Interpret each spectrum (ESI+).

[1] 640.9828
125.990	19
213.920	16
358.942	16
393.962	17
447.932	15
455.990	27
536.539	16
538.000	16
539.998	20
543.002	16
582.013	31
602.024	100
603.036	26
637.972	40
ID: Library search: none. No formula scored well. Mass differences fit H3PO4 to 543.002. Retention 2.2 min.

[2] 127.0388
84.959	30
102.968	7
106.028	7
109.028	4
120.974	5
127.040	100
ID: Ion formula probably C6H7O3+. Retention 0.7 min.

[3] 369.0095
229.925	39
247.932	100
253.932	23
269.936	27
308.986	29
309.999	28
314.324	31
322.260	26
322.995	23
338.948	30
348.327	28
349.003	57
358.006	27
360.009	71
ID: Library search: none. No formula scored well. Mass differences fit HF to 349.003, C2H4O2 to 308.986. Retention 3.6 min.

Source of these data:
Acquired on: impact
Run type: blank
Method: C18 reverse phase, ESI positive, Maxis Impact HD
Title: Malawi Legume Study
Tags: Stool, metabolomics
